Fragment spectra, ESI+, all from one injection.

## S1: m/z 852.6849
793.6124[1000] C45H87NaO7P+
146.9825[588] C2H5NaO4P+
647.6370[429] C43H83O3+
669.6225[271] C45H81O3+
668.6351[103]
792.6262[64] C45H88NNaO6P+
Likely formula C48H96NO7P ([M+Na]+, ion C48H96NNaO7P+). Class: Glycerophospholipids. (p = 0.77). It comes off at 1499 s.

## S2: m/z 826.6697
767.5970[1000] C43H85NaO7P+
146.9827[566] C2H5NaO4P+
621.6216[540] C41H81O3+
643.6036[176]
826.6724[143] C46H94NNaO7P+ precursor
Likely formula C46H94NO7P ([M+Na]+, ion C46H94NNaO7P+). (p = 0.78). It comes off at 1497 s.

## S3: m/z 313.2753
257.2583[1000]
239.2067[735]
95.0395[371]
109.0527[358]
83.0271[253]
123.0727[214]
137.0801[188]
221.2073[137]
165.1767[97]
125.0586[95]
Best ion formula, uncertain: C19H37O3+. This scan alone may not settle the call. Some main peaks are unassigned, so the spectrum may be mixed. It comes off at 1515 s.

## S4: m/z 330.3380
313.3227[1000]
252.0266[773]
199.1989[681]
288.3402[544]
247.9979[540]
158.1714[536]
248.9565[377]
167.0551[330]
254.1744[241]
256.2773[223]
Best ion formula, uncertain: C20H44NO2+. Some main peaks are unassigned, so the spectrum may be mixed. It comes off at 1545 s.

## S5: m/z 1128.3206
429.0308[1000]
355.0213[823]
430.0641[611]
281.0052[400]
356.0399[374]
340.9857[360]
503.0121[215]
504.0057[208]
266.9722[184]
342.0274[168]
Likely siloxane background ion. This scan alone may not settle the call. (p = 0.93). It comes off at 1538 s.

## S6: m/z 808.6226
264.2700[1000] C18H34N+
164.0092[568]
765.5805[526] C45H82O7P+
278.2857[394] C19H36N+
120.9667[364]
184.0743[204] C5H15NO4P+
645.6209[174] C43H81O3+
307.3011[171] C21H39O+
667.6030[160] C45H79O3+
497.3027[132]
Best ion formula, uncertain: C47H87NO7P+. This scan alone may not settle the call. (p = 0.78). It comes off at 1499 s.

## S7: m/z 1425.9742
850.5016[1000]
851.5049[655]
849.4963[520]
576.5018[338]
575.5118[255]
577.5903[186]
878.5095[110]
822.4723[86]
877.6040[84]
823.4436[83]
Best ion formula, uncertain: C77H142NaO17P2+. The selected precursor is its M+2 isotope peak. It comes off at 1507 s.

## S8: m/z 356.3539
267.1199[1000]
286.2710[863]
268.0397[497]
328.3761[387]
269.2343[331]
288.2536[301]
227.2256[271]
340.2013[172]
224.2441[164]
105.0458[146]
Likely formula C22H45NO2 ([M+H]+, ion C22H46NO2+). Some main peaks are unassigned, so the spectrum may be mixed. It comes off at 1537 s.

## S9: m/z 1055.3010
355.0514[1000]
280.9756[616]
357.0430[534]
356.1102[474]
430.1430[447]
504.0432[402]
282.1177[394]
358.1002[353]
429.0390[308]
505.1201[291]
Likely siloxane background ion. This scan alone may not settle the call. (p = 0.93). It comes off at 1518 s.

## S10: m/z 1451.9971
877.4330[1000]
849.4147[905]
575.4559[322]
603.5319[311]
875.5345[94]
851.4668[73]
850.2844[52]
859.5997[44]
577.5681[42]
Best ion formula, uncertain: C79H146NaO17P2+. This scan alone may not settle the call. Some main peaks are unassigned, so the spectrum may be mixed. It comes off at 1548 s.

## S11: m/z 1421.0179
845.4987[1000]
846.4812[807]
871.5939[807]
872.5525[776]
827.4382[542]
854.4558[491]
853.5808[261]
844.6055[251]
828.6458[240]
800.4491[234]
Best ion formula, uncertain: C77H146NO17P2+. The selected precursor is its M+2 isotope peak. It comes off at 1504 s.

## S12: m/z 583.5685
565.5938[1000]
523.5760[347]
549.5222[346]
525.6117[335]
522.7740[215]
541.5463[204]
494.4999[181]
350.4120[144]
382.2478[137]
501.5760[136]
Best ion formula, uncertain: C37H75O4+. This scan alone may not settle the call. It comes off at 1525 s.

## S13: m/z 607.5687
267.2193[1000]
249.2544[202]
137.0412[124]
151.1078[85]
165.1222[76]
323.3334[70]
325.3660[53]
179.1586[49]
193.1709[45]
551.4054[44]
Composition C39H75O4+; not identified further. This scan alone may not settle the call. Some main peaks are unassigned, so the spectrum may be mixed. It comes off at 1511 s.

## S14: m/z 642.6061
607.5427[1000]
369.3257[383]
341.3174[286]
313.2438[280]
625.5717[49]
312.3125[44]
Best ion formula, uncertain: C39H80NO5+. This scan alone may not settle the call. Some main peaks are unassigned, so the spectrum may be mixed. It comes off at 1513 s.

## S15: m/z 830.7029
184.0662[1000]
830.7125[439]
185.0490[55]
A weak lead: PC O-40:1, C48H97NO7P, [M]+. (p = 0.54). It comes off at 1499 s.

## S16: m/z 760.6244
392.2856[1000]
184.0366[510]
364.2824[372]
369.3376[304] C23H45O3+
448.3691[248]
742.6286[204]
397.3712[157] C28H47N+•
Best ion formula, uncertain: C43H87NO7P+. This scan alone may not settle the call. (p = 0.83). It comes off at 1500 s.

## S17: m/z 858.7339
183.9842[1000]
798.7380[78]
Best ion formula, uncertain: C50H101NO7P+. This scan alone may not settle the call. Some main peaks are unassigned, so the spectrum may be mixed. It comes off at 1542 s.

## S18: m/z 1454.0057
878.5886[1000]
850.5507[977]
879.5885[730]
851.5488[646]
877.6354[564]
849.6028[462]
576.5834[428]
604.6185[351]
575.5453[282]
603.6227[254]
Best ion formula, uncertain: C79H146NaO17P2+. The selected precursor is its M+2 isotope peak. It comes off at 1533 s.

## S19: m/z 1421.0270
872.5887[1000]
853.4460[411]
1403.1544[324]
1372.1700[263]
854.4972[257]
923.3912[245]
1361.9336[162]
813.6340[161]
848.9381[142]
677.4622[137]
Best ion formula, uncertain: C77H148NO17P2+. This scan alone may not settle the call. Some main peaks are unassigned, so the spectrum may be mixed. It comes off at 1531 s.

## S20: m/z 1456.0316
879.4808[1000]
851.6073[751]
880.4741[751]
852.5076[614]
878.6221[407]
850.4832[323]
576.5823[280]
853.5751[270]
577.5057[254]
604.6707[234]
Best ion formula, uncertain: C81H149O17P2+. This ion alone may not settle the call. Some main peaks are unassigned, so the spectrum may be mixed. It comes off at 1535 s.

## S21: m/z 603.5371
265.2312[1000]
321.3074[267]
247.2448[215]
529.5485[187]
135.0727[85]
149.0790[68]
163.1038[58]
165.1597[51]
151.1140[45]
Best ion formula, uncertain: C39H71O4+. Some main peaks are unassigned, so the spectrum may be mixed. It comes off at 1552 s.

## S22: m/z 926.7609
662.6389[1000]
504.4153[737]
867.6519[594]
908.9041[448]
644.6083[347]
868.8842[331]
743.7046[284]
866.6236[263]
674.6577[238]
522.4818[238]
Best ion formula, uncertain: C54H105NO8P+. This ion alone may not settle the call. It comes off at 1549 s.

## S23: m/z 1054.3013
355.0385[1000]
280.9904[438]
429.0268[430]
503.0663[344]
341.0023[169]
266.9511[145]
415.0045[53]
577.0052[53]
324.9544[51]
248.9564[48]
Likely siloxane background ion. This scan alone may not settle the call. (p = 0.93). It comes off at 1516 s.

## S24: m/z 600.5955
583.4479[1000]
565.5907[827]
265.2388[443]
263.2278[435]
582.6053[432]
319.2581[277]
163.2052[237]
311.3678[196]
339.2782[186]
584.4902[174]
Best ion formula, uncertain: C37H78NO4+. This scan alone may not settle the call. Some main peaks are unassigned, so the spectrum may be mixed. It comes off at 1521 s.

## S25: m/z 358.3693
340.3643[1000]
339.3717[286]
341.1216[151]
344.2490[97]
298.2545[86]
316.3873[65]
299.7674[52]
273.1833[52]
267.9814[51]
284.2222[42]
Best ion formula, uncertain: C22H48NO2+. It comes off at 1546 s.

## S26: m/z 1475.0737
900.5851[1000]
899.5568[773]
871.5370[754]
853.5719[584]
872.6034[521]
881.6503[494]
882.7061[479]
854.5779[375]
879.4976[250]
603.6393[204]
Best ion formula, uncertain: C81H154NO17P2+. Some main peaks are unassigned, so the spectrum may be mixed. It comes off at 1555 s.

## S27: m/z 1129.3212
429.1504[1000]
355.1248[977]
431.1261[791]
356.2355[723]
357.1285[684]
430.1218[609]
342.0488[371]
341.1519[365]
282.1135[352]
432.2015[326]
Likely siloxane background ion. This scan alone may not settle the call. (p = 0.93). It comes off at 1540 s.

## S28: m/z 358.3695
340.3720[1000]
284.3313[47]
Best ion formula, uncertain: C22H48NO2+. Some main peaks are unassigned, so the spectrum may be mixed. It comes off at 1498 s.

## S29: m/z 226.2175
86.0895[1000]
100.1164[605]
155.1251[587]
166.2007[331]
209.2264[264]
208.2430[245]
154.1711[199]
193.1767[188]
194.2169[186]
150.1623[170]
Best ion formula, uncertain: C14H28NO+. This scan alone may not settle the call. Some main peaks are unassigned, so the spectrum may be mixed. It comes off at 1550 s.

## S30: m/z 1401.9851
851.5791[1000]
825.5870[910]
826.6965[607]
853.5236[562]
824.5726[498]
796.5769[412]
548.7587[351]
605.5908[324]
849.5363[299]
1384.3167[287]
Best ion formula, uncertain: C77H143O17P2+. This ion alone may not settle the call. Some main peaks are unassigned, so the spectrum may be mixed. It comes off at 1503 s.

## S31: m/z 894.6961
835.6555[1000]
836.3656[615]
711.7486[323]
Best ion formula, uncertain: C50H98NNaO8P+. This ion alone may not settle the call. It comes off at 1513 s.

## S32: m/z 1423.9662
274.9705[1000] C3H10NaO9P2+
575.5059[875]
256.9595[107] C3H8NaO8P2+
849.4736[80]
547.4739[68]
237.2223[63] C16H29O+
603.5383[62]
265.2537[61] C18H33O+
95.0858[54] C7H11+
135.1176[41] C10H15+
A weak lead: CL 68:4, C77H142O17P2, [M+Na]+. (p = 0.53). It comes off at 1503 s.

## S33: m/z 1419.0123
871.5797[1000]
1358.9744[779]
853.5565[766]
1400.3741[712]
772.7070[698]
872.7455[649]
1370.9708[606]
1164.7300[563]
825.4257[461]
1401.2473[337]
Best ion formula, uncertain: C77H146NO17P2+. Some main peaks are unassigned, so the spectrum may be mixed. It comes off at 1510 s.

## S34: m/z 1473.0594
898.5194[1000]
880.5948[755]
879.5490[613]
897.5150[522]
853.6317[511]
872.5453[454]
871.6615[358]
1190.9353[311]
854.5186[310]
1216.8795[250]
Best ion formula, uncertain: C81H152NO17P2+. Some main peaks are unassigned, so the spectrum may be mixed. It comes off at 1534 s.

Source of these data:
Organism or sample type: Homo sapiens
MS platform: LTQ Orbitrap Velos
Sample metadata: strain: HEK293T; treatment: viral protein orf9b plasmid; material: cells; time: 48 h
Data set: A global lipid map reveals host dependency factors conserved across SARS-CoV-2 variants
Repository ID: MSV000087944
